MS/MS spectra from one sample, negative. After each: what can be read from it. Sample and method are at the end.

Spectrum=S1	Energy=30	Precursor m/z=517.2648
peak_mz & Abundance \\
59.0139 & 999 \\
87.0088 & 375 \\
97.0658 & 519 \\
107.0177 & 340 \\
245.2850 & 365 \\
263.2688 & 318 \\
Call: Best ion formula, uncertain: C25H41O11-. Another ion of the same compound would help confirm this. The spectrum may be mixed. RT 301 s.
Annotated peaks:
m/z 59.0139 C2H3O2-
m/z 87.0088 C3H3O3-
m/z 97.0658 C6H9O-

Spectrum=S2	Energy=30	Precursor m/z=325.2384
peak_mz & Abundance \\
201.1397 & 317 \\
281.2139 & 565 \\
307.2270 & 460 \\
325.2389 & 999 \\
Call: Best ion formula, uncertain: C19H33O4-. The spectrum may be mixed. RT 302 s.

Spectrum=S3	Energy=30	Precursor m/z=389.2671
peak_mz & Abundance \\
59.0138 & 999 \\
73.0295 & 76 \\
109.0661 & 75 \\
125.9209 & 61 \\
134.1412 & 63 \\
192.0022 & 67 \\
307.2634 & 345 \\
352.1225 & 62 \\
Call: No confident match or formula. The spectrum may be mixed. RT 316 s.

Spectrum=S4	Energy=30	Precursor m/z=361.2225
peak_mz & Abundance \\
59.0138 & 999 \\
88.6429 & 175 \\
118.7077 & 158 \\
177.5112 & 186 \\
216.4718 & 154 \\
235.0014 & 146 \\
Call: Ion formula C18H33O7-; adduct and structure open. This scan alone may not settle the call. The spectrum may be mixed. RT 296 s.
Annotated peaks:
m/z 59.0138 C2H3O2-

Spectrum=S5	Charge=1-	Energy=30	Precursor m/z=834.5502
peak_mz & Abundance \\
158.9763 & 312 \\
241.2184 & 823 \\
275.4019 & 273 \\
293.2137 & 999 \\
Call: Best ion formula, uncertain: C43H81NO12P-. This scan alone may not settle the call. RT 319 s.

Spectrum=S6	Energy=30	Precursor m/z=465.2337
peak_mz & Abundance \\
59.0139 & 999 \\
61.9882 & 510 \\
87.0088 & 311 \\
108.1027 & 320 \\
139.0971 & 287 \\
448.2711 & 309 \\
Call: Best ion formula, uncertain: C21H37O11-. Another ion of the same compound would help confirm this. Much of the strong signal is not assigned to this ion. RT 298 s.

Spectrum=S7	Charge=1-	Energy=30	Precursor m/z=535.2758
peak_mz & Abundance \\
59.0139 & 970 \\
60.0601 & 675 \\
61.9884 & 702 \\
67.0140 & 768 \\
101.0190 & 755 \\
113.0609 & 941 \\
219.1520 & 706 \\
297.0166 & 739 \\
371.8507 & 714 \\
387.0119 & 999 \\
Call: Best ion formula, uncertain: C25H43O12-. Another ion of the same compound would help confirm this. Much of the strong signal is not assigned to this ion. The spectrum may be mixed. RT 319 s.

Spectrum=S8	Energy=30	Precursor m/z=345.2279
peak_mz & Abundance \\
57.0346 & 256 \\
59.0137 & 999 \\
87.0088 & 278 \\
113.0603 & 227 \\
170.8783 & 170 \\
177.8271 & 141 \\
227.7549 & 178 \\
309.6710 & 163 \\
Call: Best ion formula, uncertain: C18H33O6-. The spectrum may be mixed. RT 314 s.
Annotated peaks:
m/z 57.0346 C3H5O-
m/z 59.0137 C2H3O2-
m/z 87.0088 C3H3O3-
m/z 113.0603 C6H9O2-

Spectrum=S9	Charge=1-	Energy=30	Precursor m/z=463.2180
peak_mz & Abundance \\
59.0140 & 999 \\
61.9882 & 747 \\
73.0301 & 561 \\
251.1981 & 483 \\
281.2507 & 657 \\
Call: Best ion formula, uncertain: C21H35O11-. Another ion of the same compound would help confirm this. RT 299 s.

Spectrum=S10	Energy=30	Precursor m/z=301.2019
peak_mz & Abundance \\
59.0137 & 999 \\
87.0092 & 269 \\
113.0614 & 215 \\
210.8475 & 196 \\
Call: Best ion formula, uncertain: C16H29O5-. The spectrum may be mixed. RT 296 s.
Annotated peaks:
m/z 59.0137 C2H3O2-
m/z 87.0092 C3H3O3-
m/z 113.0614 C6H9O2-

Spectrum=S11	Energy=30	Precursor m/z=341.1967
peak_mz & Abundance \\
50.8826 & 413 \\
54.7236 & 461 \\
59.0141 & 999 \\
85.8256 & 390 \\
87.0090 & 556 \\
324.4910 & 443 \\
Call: Ion formula C18H29O6-; adduct and structure open. The spectrum may be mixed. RT 319 s.

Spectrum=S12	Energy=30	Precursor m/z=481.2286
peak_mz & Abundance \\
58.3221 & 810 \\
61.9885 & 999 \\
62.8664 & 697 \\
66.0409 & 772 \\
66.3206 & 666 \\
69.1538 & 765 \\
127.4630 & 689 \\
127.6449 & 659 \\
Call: Best ion formula, uncertain: C21H37O12-. Another ion of the same compound would help confirm this. Much of the strong signal is not assigned to this ion. RT 296 s.

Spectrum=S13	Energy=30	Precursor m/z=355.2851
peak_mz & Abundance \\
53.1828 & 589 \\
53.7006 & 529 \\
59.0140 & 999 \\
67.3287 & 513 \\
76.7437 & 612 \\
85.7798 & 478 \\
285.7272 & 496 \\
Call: Ion formula C21H39O4-; adduct and structure open. This scan alone may not settle the call. Much of the strong signal is not assigned to this ion. The spectrum may be mixed. RT 301 s.

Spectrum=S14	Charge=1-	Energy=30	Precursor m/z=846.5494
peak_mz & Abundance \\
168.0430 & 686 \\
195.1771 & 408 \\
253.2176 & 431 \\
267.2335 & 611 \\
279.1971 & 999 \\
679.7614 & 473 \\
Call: Best ion formula, uncertain: C44H81NO12P-. RT 313 s.
Annotated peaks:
m/z 168.0430 C4H11NO4P-
m/z 253.2176 C16H29O2-
m/z 267.2335 C17H31O2-
m/z 279.1971 C17H27O3-

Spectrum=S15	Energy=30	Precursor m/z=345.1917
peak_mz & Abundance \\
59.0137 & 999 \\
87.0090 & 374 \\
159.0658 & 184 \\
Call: Best ion formula, uncertain: C17H29O7-. The spectrum may be mixed. RT 320 s.
Annotated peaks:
m/z 59.0137 C2H3O2-
m/z 87.0090 C3H3O3-
m/z 159.0658 C7H11O4-

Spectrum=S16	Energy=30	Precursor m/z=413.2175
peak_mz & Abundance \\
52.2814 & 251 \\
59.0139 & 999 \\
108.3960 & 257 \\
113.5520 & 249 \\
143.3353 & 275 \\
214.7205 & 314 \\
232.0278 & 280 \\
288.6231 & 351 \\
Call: Best ion formula, uncertain: C21H33O8-. This scan alone may not settle the call. Much of the strong signal is not assigned to this ion. The spectrum may be mixed. RT 315 s.

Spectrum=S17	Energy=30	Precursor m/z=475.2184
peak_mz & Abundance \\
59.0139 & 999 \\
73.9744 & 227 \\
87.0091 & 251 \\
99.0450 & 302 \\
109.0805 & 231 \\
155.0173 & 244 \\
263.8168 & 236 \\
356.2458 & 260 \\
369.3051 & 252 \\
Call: Best ion formula, uncertain: C22H35O11-. This scan alone may not settle the call. The spectrum may be mixed. RT 310 s.
Annotated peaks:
m/z 59.0139 C2H3O2-
m/z 87.0091 C3H3O3-
m/z 99.0450 C5H7O2-

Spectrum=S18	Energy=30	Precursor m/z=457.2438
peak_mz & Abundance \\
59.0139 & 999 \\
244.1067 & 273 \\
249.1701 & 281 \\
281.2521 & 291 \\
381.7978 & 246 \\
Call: Best ion formula, uncertain: C23H37O9-. This scan alone may not settle the call. The spectrum may be mixed. RT 302 s.
Annotated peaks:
m/z 59.0139 C2H3O2-
m/z 249.1701 C12H25O5-

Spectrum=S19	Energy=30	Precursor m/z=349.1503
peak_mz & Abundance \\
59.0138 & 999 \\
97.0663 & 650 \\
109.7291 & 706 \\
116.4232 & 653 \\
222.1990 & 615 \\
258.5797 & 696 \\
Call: Ion formula C15H25O9-; adduct and structure open. Another ion of the same compound would help confirm this. Much of the strong signal is not assigned to this ion. RT 296 s.

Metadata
Sample origin: Caenorhabditis elegans
MS platform: Thermo Orbitrap ID-X Tribrid
Sample: medium: NGM plates with OP50, 51 mM NaCl; genotype: osm-8(dr170) ptr-23(dr180) double mutant; method: negative mode lipidomics, C18; material: whole worms (day 1 adults); time: day 1 adult; chromatography: Reversed phase; Thermo Accucore Vanquish C18+ UHPLC (100 x 2.1mm, 1.5um)
Title: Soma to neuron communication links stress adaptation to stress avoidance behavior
